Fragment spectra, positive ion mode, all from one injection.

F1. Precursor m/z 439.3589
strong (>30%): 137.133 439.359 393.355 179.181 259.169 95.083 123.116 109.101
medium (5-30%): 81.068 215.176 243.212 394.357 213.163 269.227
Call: Neutral losses: CH2O2 to 393.355. By mass alone: 137.133 C10H17+, 123.116 C9H15+, 109.101 C8H13+. Retention 6.2 min.

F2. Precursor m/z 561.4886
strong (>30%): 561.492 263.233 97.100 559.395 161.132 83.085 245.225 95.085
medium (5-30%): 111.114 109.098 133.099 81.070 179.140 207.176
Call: By mass alone: 161.132 C12H17+, 97.100 C7H13+, 95.085 C7H11+, 83.085 C6H11+, 81.070 C6H9+. Retention 6.5 min.

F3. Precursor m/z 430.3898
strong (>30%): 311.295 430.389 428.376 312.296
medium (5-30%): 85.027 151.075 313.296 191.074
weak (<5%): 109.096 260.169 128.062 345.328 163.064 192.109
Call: Composition C25H52NO4+; not identified further. A better scan would help confirm this. (p = 0.96). Retention 6.0 min.
Ranked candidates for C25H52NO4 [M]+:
bis(2-hydroxyethyl)-methyl-(2-octadecanoyloxyethyl)azanium, CCCCCCCCCCCCCCCCCC(=O)OCC[N+](C)(CCO)CCO, p=0.35
not listed, p=0.65
Peak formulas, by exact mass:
85.027 = C4H5O2+
151.075 = C9H11O2+
311.295 = C20H39O2+
430.389 = C25H52NO4+ (precursor)

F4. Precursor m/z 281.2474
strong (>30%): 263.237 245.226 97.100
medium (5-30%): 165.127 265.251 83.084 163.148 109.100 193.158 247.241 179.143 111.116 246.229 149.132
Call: C18H33O2+; most likely C18H32O2 as [M+H]+. No structure assigned. Class: Fatty Acyls. (p = 0.82). Retention 6.5 min.
Peak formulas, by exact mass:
97.100 = C7H13+
109.100 = C8H13+
111.116 = C8H15+
149.132 = C11H17+
163.148 = C12H19+
165.127 = C11H17O+
179.143 = C12H19O+
193.158 = C13H21O+ loss of C5H12O
245.226 = C18H29+ loss of 2 H2O
263.237 = C18H31O+ loss of H2O

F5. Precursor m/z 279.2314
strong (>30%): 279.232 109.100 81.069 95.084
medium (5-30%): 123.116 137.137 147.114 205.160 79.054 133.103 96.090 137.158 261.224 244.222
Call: Best ion formula, uncertain: C18H31O2+. A better scan would help confirm this. Retention 6.0 min.

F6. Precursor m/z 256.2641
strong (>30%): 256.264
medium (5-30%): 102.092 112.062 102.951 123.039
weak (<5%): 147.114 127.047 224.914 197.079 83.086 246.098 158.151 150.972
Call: Best ion formula, uncertain: C16H34NO+. A better scan would help confirm this. Retention 6.2 min.

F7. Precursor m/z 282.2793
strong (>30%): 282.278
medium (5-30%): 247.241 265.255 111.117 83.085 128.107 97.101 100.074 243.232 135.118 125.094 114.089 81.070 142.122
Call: Probably FA 18:1 amide, C18H35NO, as [M+H]+. Retention 6.4 min.

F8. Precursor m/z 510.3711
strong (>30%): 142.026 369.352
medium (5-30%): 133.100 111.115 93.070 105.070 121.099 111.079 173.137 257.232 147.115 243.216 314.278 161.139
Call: [M+H]+ of C29H52NO4P; a weak lead is CC(C)CCCC(C)C1CCC2C3CC=C4CC(OP(=O)(O)OCCN)CCC4(C)C3CCC12C or something close to it. A better scan would help confirm this. (p = 0.69). Retention 6.3 min.
Ranked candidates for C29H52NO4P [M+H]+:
CC(C)CCCC(C)C1CCC2C3CC=C4CC(OP(=O)(O)OCCN)CCC4(C)C3CCC12C, p=0.42
not listed, p=0.58
Peak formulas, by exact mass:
93.070 = C7H9+
105.070 = C8H9+
133.100 = C10H13+
142.026 = C2H9NO4P+
369.352 = C27H45+

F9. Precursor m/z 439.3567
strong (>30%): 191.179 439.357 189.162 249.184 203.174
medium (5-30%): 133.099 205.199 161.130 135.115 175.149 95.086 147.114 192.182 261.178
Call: Composition C30H47O2+; not identified further. A better scan would help confirm this. Some main peaks are unassigned, so the spectrum may be mixed. Retention 6.3 min.

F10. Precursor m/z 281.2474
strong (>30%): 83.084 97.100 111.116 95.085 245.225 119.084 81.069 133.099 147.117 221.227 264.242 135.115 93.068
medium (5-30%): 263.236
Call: Composition C18H33O2+; not identified further. Retention 6.5 min.

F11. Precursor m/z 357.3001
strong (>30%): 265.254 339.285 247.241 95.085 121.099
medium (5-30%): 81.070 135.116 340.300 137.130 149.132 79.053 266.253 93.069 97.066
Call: Composition C21H41O4+; not identified further. A better scan would help confirm this. Retention 6.4 min.

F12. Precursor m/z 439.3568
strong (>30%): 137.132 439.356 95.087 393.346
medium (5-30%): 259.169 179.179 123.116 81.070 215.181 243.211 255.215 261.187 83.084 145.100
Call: [M+H-H2O]+ of C30H48O3; a weak lead is Betulinic Acid, C=C(C)C1CCC2(C(=O)O)CCC3(C)C(CCC4C5(C)CCC(O)C(C)(C)C5CCC43C)C12 or something close to it. A better scan would help confirm this. (p = 0.52). Retention 6.2 min.
Ranked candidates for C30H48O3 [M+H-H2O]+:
Betulinic Acid, C=C(C)C1CCC2(C(=O)O)CCC3(C)C(CCC4C5(C)CCC(O)C(C)(C)C5CCC43C)C12, p=0.32
not listed, p=0.68
Peak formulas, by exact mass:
81.070 = C6H9+
83.084 = C6H11+
123.116 = C9H15+
137.132 = C10H17+
179.179 = C13H23+
243.211 = C18H27+
259.169 = C17H23O2+
439.356 = C30H47O2+ (precursor)

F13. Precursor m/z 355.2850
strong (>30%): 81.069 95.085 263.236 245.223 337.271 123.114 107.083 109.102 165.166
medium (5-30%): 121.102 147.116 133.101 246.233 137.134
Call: Probably MG 18:2, C21H38O4, as [M+H]+. Retention 6.0 min.

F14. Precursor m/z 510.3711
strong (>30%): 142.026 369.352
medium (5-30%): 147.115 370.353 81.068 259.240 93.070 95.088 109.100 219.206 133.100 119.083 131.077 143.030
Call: [M+H]+ of C29H52NO4P; best candidate, uncertain: CC(C)CCCC(C)C1CCC2C3CC=C4CC(OP(=O)(O)OCCN)CCC4(C)C3CCC12C. (p = 0.51). Retention 6.3 min.
Ranked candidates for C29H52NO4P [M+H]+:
CC(C)CCCC(C)C1CCC2C3CC=C4CC(OP(=O)(O)OCCN)CCC4(C)C3CCC12C, p=0.51
not listed, p=0.49
Peak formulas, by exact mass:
93.070 = C7H9+
133.100 = C10H13+
142.026 = C2H9NO4P+
147.115 = C11H15+
259.240 = C19H31+
369.352 = C27H45+

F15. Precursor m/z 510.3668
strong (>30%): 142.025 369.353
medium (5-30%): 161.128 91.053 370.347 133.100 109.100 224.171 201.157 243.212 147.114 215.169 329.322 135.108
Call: [M+H]+ of C29H52NO4P; a weak lead is CC(C)CCCC(C)C1CCC2C3CC=C4CC(OP(=O)(O)OCCN)CCC4(C)C3CCC12C or something close to it. A better scan would help confirm this. (p = 0.69). Retention 6.3 min.
Ranked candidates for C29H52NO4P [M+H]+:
CC(C)CCCC(C)C1CCC2C3CC=C4CC(OP(=O)(O)OCCN)CCC4(C)C3CCC12C, p=0.42
not listed, p=0.58
Peak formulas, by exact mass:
133.100 = C10H13+
142.025 = C2H9NO4P+
369.353 = C27H45+
370.347 = C26H44N+

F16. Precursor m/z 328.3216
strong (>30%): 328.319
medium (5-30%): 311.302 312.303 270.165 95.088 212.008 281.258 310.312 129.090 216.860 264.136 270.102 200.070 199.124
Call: Best ion formula, uncertain: C20H42NO2+. Retention 6.7 min.

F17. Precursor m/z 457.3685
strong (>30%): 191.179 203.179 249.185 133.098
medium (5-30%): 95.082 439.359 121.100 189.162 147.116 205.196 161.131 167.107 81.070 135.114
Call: [M+H]+ of C30H48O3; a weak lead is Oleanolic acid, CC1(C)CCC2(C(=O)O)CCC3(C)C(=CCC4C5(C)CCC(O)C(C)(C)C5CCC43C)C2C1 or something close to it. (p = 0.66). Retention 6.0 min.
Ranked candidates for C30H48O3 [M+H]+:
Oleanolic acid, CC1(C)CCC2(C(=O)O)CCC3(C)C(=CCC4C5(C)CCC(O)C(C)(C)C5CCC43C)C2C1, p=0.20
Ursolic acid, CC1CCC2(C(=O)O)CCC3(C)C(=CCC4C5(C)CCC(O)C(C)(C)C5CCC43C)C2C1C, p=0.12
Katonic acid, CC1(C(=O)O)CCC2(C)CCC3(C)C(=CCC4C5(C)CCC(O)C(C)(C)C5CCC43C)C2C1, p=0.07
Ursolic acid (Malol), CC1CC(C(=O)O)C2CCC3(C)C(=CCC4C5(C)CCC(O)C(C)(C)C5CCC43C)C2C1C, p=0.05
Oleanolic Acid (Caryophyllin), CC1(C)CC(C(=O)O)C2CCC3(C)C(=CCC4C5(C)CCC(O)C(C)(C)C5CCC43C)C2C1, p=0.05
not listed, p=0.51
Peak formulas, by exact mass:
81.070 = C6H9+
121.100 = C9H13+
147.116 = C11H15+
167.107 = C10H15O2+
189.162 = C14H21+
191.179 = C14H23+
203.179 = C15H23+
249.185 = C16H25O2+

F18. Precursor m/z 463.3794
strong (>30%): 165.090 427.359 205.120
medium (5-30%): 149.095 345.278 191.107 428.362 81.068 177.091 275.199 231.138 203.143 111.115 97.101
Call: [M+H]+ of C29H50O4; a weak lead is Cc1c(C)c2c(c(C)c1O)CCC(C)(CCCC(C)CCCC(C)(O)CCCC(C)(C)O)O2 or something close to it. (p = 0.50). Retention 6.7 min.
Ranked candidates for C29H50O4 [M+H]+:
Cc1c(C)c2c(c(C)c1O)CCC(C)(CCCC(C)CCCC(C)(O)CCCC(C)(C)O)O2, p=0.37
CC1=C(C)C(=O)C(CCC(C)(O)CCCC(C)CCCC(C)CCCC(C)(C)O)=C(C)C1=O, p=0.10
Cc1c(C)c2c(c(C)c1O)CCC(C)(CCCC(C)CC(O)CC(C)CCCC(C)(C)O)O2, p=0.09
Cc1c(C)c2c(c(C)c1O)CC(O)C(C)(CCCC(C)CCCC(C)CCCC(C)CO)O2 (in silico), p=0.04
not listed, p=0.40
Peak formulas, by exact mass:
97.101 = C7H13+
149.095 = C10H13O+
165.090 = C10H13O2+
177.091 = C11H13O2+
191.107 = C12H15O2+
203.143 = C14H19O+
231.138 = C15H19O2+
275.199 = C18H27O2+
345.278 = C23H37O2+

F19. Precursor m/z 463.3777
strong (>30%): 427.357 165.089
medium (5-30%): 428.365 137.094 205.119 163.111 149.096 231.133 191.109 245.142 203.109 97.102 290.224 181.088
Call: Best ion formula, uncertain: C29H51O4+. (p = 0.85). Retention 6.7 min.
Ranked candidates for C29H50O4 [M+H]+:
CC1=C(C)C(=O)C(CCC(C)(O)CCCC(C)CCCC(C)CCCC(C)(C)O)=C(C)C1=O, p=0.10
CC1=C(C)C(=O)C(CCC(C)(O)CCCC(C)CCCC(C)CCCC(C)CO)=C(C)C1=O, p=0.06
not listed, p=0.84
Peak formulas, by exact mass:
97.102 = C7H13+
149.096 = C10H13O+
163.111 = C11H15O+
165.089 = C10H13O2+
290.224 = C19H30O2+•
427.357 = C29H47O2+ loss of 2 H2O
428.365 = C29H48O2+•

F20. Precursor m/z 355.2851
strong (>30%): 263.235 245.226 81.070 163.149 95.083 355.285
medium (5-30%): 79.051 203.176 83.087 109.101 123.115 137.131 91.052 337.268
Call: C21H39O4+; most likely C21H38O4 as [M+H]+. No structure assigned. Retention 6.0 min.

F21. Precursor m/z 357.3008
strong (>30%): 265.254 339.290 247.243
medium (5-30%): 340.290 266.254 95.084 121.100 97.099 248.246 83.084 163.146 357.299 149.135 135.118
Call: Composition C21H41O4+; not identified further. A better scan would help confirm this. Retention 6.5 min.

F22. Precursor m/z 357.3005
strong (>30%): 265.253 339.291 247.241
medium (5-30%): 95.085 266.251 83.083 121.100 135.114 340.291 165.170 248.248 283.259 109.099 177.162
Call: Composition C21H41O4+; not identified further. A better scan would help confirm this. (p = 0.95). Retention 6.4 min.
Peak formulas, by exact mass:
95.085 = C7H11+
121.100 = C9H13+
247.241 = C18H31+
265.253 = C18H33O+ loss of C3H8O3

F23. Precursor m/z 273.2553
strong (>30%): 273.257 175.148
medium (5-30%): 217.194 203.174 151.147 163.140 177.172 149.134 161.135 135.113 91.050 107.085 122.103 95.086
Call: By mass alone: 107.085 C8H11+, 95.086 C7H11+. Retention 6.7 min.

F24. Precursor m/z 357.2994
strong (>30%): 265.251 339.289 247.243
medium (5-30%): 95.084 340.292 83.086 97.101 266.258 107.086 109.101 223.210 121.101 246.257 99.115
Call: Composition C21H41O4+; not identified further. A better scan would help confirm this. (p = 0.95). Retention 6.4 min.
Peak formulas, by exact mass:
83.086 = C6H11+
97.101 = C7H13+
107.086 = C8H11+
109.101 = C8H13+
121.101 = C9H13+
265.251 = C18H33O+ loss of C3H8O3
339.289 = C21H39O3+ loss of H2O

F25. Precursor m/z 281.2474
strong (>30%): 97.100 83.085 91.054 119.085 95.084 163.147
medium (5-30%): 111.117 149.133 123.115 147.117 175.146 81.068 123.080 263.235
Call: Composition C18H33O2+; not identified further. (p = 1.00). Retention 6.5 min.
Peak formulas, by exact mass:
83.085 = C6H11+
91.054 = C7H7+
95.084 = C7H11+
97.100 = C7H13+
111.117 = C8H15+
119.085 = C9H11+
123.080 = C8H11O+
147.117 = C11H15+
149.133 = C11H17+
163.147 = C12H19+
263.235 = C18H31O+ loss of H2O

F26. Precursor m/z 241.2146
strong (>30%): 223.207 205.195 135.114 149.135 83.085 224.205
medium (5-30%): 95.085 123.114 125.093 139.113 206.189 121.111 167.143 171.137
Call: Best ion formula, uncertain: C15H29O2+. Retention 6.1 min.

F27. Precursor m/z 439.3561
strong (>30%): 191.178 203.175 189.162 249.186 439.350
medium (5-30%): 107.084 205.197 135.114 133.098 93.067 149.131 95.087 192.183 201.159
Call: Composition C30H47O2+; not identified further. A better scan would help confirm this. Retention 6.3 min.

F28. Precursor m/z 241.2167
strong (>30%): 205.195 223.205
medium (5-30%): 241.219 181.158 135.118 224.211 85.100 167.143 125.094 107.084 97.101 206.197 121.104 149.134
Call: Best ion formula, uncertain: C15H29O2+. A better scan would help confirm this. (p = 0.78). Retention 6.1 min.
Ranked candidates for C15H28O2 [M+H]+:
7-nonyloxepan-2-one, CCCCCCCCCC1CCCCC(=O)O1, p=0.16
not listed, p=0.84
Peak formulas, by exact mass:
85.100 = C6H13+
97.101 = C7H13+
167.143 = C11H19O+ loss of C4H10O
181.158 = C12H21O+ loss of C3H8O
205.195 = C15H25+ loss of 2 H2O
223.205 = C15H27O+ loss of H2O

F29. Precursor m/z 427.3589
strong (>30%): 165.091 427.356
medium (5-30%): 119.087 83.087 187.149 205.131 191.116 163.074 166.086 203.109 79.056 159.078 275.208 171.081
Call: Composition C29H47O2+; not identified further. A better scan would help confirm this. Retention 6.7 min.

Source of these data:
Organism or sample type: Homo sapiens
MS platform: maXis
Method: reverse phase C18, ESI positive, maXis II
Extract: methanol-water (1:1)
Clinical group: healthy
Material: feces
Project: twin study
MassIVE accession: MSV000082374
